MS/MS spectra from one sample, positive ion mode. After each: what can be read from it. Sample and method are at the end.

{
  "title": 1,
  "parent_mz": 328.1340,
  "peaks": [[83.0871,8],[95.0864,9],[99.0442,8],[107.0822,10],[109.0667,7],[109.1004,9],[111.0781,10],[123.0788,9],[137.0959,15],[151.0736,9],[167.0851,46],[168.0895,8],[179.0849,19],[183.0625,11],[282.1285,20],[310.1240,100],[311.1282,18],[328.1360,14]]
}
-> Ion formula C22H18NO2+; adduct and structure open. A better scan would help confirm this. Eluted at 4.9 min.

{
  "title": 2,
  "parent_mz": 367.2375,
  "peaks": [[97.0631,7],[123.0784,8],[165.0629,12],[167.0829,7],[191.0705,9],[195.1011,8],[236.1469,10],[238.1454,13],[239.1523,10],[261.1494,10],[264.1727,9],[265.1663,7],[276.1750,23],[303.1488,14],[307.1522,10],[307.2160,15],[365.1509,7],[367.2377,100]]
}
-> Tentatively Fumigaclavine C, C=CC(C)(C)c1[nH]c2cccc3c2c1CC1C3C(OC(C)=O)C(C)CN1C (C23H30N2O2, [M+H]+). Eluted at 3.5 min.

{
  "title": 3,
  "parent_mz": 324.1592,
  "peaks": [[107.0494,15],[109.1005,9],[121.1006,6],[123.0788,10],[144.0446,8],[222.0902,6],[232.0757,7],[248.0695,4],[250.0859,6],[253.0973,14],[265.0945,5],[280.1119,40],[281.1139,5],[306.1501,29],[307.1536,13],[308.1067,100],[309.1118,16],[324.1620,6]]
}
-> Ion formula probably C20H22NO3+. Much of the strong signal is not assigned to this ion. Eluted at 4.9 min.

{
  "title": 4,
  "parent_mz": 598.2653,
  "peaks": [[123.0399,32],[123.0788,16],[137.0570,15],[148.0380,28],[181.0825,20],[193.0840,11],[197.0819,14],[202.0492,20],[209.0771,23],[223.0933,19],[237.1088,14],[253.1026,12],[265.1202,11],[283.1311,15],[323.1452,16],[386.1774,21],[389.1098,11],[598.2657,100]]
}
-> Ion formula C32H40NO10+; adduct and structure open. A better scan would help confirm this. Eluted at 4.5 min.

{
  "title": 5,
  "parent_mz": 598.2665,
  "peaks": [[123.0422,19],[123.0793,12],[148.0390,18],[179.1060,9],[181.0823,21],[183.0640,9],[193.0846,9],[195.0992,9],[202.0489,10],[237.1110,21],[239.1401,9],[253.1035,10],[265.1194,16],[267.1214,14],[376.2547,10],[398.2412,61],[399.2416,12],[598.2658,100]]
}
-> Ion formula C32H40NO10+; adduct and structure open. A better scan would help confirm this. Eluted at 4.4 min.

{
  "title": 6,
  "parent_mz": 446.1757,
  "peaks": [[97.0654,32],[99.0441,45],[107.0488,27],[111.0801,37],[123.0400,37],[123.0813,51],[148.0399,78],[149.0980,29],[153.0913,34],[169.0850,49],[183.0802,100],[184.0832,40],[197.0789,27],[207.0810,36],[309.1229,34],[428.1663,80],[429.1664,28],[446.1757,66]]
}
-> Ion formula probably C25H29NNaO3S+. Eluted at 5.1 min.
Possible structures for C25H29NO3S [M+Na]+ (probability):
  Cc1cc(C)c(S(=O)(=O)N(Cc2ccccc2)C(C)C(O)c2ccccc2)c(C)c1, p=0.39
  not listed, p=0.61
Fragment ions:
  m/z 99.0441 C5H7O2+
  m/z 107.0488 C7H7O+
  m/z 111.0801 C7H11O+
  m/z 149.0980 C7H17OS+
  m/z 153.0913 C9H13O2+
  m/z 169.0850 C9H13O3+
  m/z 207.0810 C10H16NaOS+
  m/z 309.1229 C21H18NaO+
  m/z 446.1757 C25H29NNaO3S+ precursor

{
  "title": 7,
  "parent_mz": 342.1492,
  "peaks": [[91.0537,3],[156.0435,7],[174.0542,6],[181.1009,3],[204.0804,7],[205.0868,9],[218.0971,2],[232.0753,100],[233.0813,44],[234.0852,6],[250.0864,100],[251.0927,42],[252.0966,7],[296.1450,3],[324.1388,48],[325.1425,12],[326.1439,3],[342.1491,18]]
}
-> Likely formula C23H19NO2 ([M+H]+, ion C23H20NO2+). Eluted at 5.1 min.
Fragment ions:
  m/z 156.0435 C10H6NO+
  m/z 174.0542 C10H8NO2+
  m/z 204.0804 C15H10N+
  m/z 232.0753 C16H10NO+
  m/z 250.0864 C16H12NO2+
  m/z 342.1491 C23H20NO2+ precursor

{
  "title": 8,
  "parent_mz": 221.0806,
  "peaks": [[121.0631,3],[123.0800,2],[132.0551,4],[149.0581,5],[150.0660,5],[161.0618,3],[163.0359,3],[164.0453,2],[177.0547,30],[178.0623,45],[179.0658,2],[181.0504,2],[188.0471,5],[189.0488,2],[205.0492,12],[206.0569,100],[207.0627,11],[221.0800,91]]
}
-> [M+H]+ of C12H12O4; probably Eugenitin, COc1cc2oc(C)cc(=O)c2c(O)c1C or a near isomer. Likely class: Benzopyrans. Eluted at 3.9 min.
Possible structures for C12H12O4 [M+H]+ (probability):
  Eugenitin, COc1cc2oc(C)cc(=O)c2c(O)c1C, p=0.37
  2,6-dimethyl-5-methoxyl-7-hydroxylchromone, COc1c(C)c(O)cc2oc(C)cc(=O)c12, p=0.06
  Isoeugenitin, COc1cc(O)c2c(=O)cc(C)oc2c1C, p=0.04
  not listed, p=0.53
Fragment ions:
  m/z 177.0547 C10H9O3+
  m/z 178.0623 C10H10O3+•
  m/z 205.0492 C11H9O4+
  m/z 206.0569 C11H10O4+•
  m/z 221.0800 C12H13O4+ precursor

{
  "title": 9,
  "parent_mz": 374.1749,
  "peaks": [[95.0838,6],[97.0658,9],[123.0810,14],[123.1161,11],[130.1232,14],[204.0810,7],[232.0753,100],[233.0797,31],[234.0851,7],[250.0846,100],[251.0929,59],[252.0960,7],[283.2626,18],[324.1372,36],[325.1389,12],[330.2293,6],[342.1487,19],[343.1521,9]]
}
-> Likely formula C24H23NO3 ([M+H]+, ion C24H24NO3+). Eluted at 5.1 min.
Fragment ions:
  m/z 123.1161 C9H15+
  m/z 204.0810 C15H10N+
  m/z 232.0753 C16H10NO+
  m/z 250.0846 C16H12NO2+
  m/z 251.0929 C16H13NO2+•
  m/z 324.1372 C23H18NO+
  m/z 342.1487 C23H20NO2+

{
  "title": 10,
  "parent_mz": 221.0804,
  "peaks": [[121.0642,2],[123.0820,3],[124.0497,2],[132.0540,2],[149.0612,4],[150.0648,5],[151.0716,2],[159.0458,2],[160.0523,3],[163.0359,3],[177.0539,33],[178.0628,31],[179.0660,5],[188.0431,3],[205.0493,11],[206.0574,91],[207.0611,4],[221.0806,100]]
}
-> Ion formula probably C12H13O4+. This spectrum alone may not be enough to confirm it. Eluted at 5.2 min.
Possible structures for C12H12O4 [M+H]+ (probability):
  Eugenitin, COc1cc2oc(C)cc(=O)c2c(O)c1C, p=0.20
  2,6-dimethyl-5-methoxyl-7-hydroxylchromone, COc1c(C)c(O)cc2oc(C)cc(=O)c12, p=0.03
  not listed, p=0.77
Fragment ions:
  m/z 177.0539 C10H9O3+
  m/z 205.0493 C11H9O4+
  m/z 206.0574 C11H10O4+•
  m/z 221.0806 C12H13O4+ precursor

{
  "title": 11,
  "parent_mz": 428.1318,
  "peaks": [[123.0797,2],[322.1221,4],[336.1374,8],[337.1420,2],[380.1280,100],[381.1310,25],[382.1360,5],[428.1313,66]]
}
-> Losses from the precursor: CH4S to 380.1280. Candidate ion formulas, none certain: C26H22NO3S+ 0.21. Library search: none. Eluted at 3.5 min.

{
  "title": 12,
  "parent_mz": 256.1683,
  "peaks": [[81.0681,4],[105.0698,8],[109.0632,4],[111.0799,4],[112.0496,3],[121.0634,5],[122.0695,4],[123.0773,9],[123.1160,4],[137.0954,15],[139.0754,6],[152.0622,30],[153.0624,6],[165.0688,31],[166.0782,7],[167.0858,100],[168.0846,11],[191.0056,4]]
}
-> Ion formula probably C17H22NO+. A better scan would help confirm this. Eluted at 3.4 min.
Fragment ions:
  m/z 105.0698 C8H9+
  m/z 121.0634 C8H9O+
  m/z 137.0954 C9H13O+
  m/z 152.0622 C12H8+•
  m/z 167.0858 C13H11+

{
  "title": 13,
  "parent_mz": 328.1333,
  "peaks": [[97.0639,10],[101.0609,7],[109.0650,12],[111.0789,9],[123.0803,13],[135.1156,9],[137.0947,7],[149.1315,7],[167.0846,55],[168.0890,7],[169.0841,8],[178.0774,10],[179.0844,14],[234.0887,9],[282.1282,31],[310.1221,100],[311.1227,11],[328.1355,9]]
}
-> Ion formula probably C22H18NO2+. A better scan would help confirm this. Eluted at 5.1 min.
Fragment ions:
  m/z 97.0639 C6H9O+
  m/z 109.0650 C7H9O+
  m/z 167.0846 C13H11+
  m/z 179.0844 C14H11+
  m/z 310.1221 C22H16NO+
  m/z 328.1355 C22H18NO2+ precursor

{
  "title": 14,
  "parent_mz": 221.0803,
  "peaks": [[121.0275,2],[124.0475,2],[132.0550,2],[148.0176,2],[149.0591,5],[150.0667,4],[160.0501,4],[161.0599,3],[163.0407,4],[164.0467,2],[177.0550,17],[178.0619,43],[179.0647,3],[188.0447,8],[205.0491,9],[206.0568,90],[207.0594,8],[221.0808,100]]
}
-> [M+H]+ of C12H12O4; probably Eugenitin, COc1cc2oc(C)cc(=O)c2c(O)c1C or a near isomer. Likely class: Benzopyrans. Eluted at 4.6 min.
Possible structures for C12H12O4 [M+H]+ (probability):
  Eugenitin, COc1cc2oc(C)cc(=O)c2c(O)c1C, p=0.37
  2,6-dimethyl-5-methoxyl-7-hydroxylchromone, COc1c(C)c(O)cc2oc(C)cc(=O)c12, p=0.06
  Isoeugenitin, COc1cc(O)c2c(=O)cc(C)oc2c1C, p=0.04
  not listed, p=0.53
Fragment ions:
  m/z 149.0591 C9H9O2+
  m/z 178.0619 C10H10O3+•
  m/z 205.0491 C11H9O4+
  m/z 206.0568 C11H10O4+•
  m/z 221.0808 C12H13O4+ precursor

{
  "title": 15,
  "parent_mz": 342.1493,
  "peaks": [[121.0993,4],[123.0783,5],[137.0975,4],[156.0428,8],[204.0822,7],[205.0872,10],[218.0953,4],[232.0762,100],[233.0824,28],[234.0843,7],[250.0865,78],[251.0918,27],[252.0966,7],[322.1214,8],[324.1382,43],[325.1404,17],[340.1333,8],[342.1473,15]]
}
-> Likely formula C23H19NO2 ([M+H]+, ion C23H20NO2+). Eluted at 5.1 min.
Fragment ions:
  m/z 156.0428 C10H6NO+
  m/z 218.0953 C16H12N+
  m/z 250.0865 C16H12NO2+
  m/z 324.1382 C23H18NO+
  m/z 342.1473 C23H20NO2+ precursor

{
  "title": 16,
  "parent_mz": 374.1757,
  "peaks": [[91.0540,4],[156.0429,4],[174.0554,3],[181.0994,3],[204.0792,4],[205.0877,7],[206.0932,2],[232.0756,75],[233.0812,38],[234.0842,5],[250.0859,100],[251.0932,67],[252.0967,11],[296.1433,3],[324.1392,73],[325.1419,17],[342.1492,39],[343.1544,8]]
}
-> Likely formula C24H23NO3 ([M+H]+, ion C24H24NO3+). Eluted at 5.1 min.
Fragment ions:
  m/z 91.0540 C7H7+
  m/z 232.0756 C16H10NO+
  m/z 250.0859 C16H12NO2+
  m/z 251.0932 C16H13NO2+•
  m/z 342.1492 C23H20NO2+

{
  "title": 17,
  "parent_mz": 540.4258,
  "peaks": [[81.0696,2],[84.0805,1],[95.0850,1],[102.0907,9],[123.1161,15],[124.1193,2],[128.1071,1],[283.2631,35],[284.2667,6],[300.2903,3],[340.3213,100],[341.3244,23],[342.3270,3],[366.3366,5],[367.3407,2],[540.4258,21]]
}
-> Likely formula C31H57NO6 ([M+H]+, ion C31H58NO6+). Likely class: Fatty Acyls. Eluted at 5.3 min.
Possible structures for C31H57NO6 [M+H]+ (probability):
  CCCCCCCCCCCCCCCC(=O)OCCN1C(C)(C)CC(OC(=O)CCC(=O)O)CC1(C)C (in silico), p=0.23
  not listed, p=0.77
Fragment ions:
  m/z 102.0907 C5H12NO+
  m/z 123.1161 C9H15+
  m/z 283.2631 C18H35O2+
  m/z 340.3213 C21H42NO2+
  m/z 366.3366 C23H44NO2+
  m/z 540.4258 C31H58NO6+ precursor

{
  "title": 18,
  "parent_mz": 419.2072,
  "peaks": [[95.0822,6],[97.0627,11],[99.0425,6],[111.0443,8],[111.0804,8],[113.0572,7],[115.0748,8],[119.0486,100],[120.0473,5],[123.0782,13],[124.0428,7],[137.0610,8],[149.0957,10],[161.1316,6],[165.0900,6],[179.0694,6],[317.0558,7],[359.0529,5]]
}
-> Ion formula probably C24H27N4O3+. Eluted at 4.0 min.
Fragment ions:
  m/z 111.0443 C6H7O2+
  m/z 111.0804 C7H11O+
  m/z 115.0748 C6H11O2+
  m/z 119.0486 C8H7O+
  m/z 149.0957 C10H13O+
  m/z 161.1316 C12H17+
  m/z 165.0900 C10H13O2+
  m/z 179.0694 C10H11O3+

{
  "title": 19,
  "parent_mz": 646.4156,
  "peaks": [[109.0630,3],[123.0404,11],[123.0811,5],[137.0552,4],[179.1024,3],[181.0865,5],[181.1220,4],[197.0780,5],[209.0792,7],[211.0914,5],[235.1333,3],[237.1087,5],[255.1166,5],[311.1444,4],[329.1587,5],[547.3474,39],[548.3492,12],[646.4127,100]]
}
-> Likely formula C32H57N5O7 ([M+Na]+, ion C32H57N5NaO7+). Another ion of the same compound would help confirm this. Eluted at 5.1 min.
Fragment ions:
  m/z 137.0552 C3H9N2O4+
  m/z 179.1024 C6H15N2O4+
  m/z 181.1220 C11H17O2+
  m/z 211.0914 C6H15N2O6+
  m/z 237.1087 C11H18NaO4+
  m/z 311.1444 C14H24NaO6+
  m/z 547.3474 C29H47N4O6+
  m/z 646.4127 C32H57N5NaO7+ precursor

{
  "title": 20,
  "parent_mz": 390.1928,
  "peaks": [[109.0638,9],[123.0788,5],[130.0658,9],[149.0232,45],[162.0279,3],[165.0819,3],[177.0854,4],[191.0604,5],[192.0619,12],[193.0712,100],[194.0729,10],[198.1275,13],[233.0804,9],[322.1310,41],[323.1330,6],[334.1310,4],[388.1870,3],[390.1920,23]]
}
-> [M+H]+ of C22H23N5O2, probably Roquefortine C, C=CC(C)(C)C12CC3C(O)=NC(=Cc4cnc[nH]4)C(=O)N3C1Nc1ccccc12. Likely class: Indoles and derivatives. Eluted at 3.6 min.
Possible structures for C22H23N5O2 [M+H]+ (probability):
  Roquefortine C, C=CC(C)(C)C12CC3C(O)=NC(=Cc4cnc[nH]4)C(=O)N3C1Nc1ccccc12, p=0.84
  not listed, p=0.16
Fragment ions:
  m/z 109.0638 C7H9O+
  m/z 191.0604 C13H7N2+
  m/z 193.0712 C8H9N4O2+
  m/z 198.1275 C14H16N+
  m/z 233.0804 C14H9N4+

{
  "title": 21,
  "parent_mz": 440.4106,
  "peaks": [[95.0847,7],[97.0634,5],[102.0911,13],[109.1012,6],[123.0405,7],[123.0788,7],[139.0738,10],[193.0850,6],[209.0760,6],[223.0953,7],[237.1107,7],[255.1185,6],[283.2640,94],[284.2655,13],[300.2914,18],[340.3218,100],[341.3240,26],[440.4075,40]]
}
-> Ion formula probably C27H54NO3+. A better scan would help confirm this. Eluted at 5.3 min.

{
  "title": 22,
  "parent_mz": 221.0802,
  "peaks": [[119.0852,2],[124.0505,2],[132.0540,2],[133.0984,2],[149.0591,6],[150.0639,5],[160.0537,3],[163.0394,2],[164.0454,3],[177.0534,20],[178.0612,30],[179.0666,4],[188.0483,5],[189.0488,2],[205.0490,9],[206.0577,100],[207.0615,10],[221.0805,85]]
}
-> Ion formula C12H13O4+; adduct and structure open. A better scan would help confirm this. Eluted at 4.6 min.

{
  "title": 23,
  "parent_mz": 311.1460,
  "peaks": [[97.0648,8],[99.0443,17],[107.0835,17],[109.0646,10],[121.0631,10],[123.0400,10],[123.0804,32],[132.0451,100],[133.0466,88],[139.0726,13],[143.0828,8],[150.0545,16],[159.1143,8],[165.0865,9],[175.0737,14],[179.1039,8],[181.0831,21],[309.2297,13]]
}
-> Fragments with one fitting formula: 109.0646 C7H9O+, 99.0443 C5H7O2+, 97.0648 C6H9O+. No formula scored well. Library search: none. Eluted at 3.6 min.

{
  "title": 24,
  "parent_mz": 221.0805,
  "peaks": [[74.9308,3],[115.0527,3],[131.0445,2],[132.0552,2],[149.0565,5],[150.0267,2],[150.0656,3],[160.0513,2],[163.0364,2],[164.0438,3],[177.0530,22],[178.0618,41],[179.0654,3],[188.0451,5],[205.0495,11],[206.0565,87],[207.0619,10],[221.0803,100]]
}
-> [M+H]+ of C12H12O4; probably Eugenitin, COc1cc2oc(C)cc(=O)c2c(O)c1C or a near isomer. Eluted at 3.2 min.
Possible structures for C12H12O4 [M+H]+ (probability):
  Eugenitin, COc1cc2oc(C)cc(=O)c2c(O)c1C, p=0.37
  2,6-dimethyl-5-methoxyl-7-hydroxylchromone, COc1c(C)c(O)cc2oc(C)cc(=O)c12, p=0.06
  Isoeugenitin, COc1cc(O)c2c(=O)cc(C)oc2c1C, p=0.04
  not listed, p=0.53
Fragment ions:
  m/z 177.0530 C10H9O3+
  m/z 178.0618 C10H10O3+•
  m/z 205.0495 C11H9O4+
  m/z 206.0565 C11H10O4+•
  m/z 221.0803 C12H13O4+ precursor

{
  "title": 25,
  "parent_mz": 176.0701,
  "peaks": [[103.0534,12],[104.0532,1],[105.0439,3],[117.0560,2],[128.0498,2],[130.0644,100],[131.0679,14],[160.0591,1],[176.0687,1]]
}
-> [M+H]+ of C10H9NO2, probably Indole-3-acetic acid, O=C(O)Cc1c[nH]c2ccccc12. Likely class: Indoles and derivatives. Eluted at 3.0 min.
Possible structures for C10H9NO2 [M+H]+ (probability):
  Indole-3-acetic acid, O=C(O)Cc1c[nH]c2ccccc12, p=0.71
  not listed, p=0.29
Fragment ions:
  m/z 103.0534 C8H7+
  m/z 130.0644 C9H8N+ indolylmethyl (quinolinium)
  m/z 176.0687 C10H10NO2+ precursor

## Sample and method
Organism or sample type: Volutella ciliata
Instrument: impact HD
Preparation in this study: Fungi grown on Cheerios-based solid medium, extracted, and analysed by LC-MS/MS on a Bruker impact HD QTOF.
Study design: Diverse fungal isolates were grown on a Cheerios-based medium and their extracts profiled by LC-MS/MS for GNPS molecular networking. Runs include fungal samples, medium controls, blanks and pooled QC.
Material: fungal culture extract
Medium: Cheerios-based medium
Data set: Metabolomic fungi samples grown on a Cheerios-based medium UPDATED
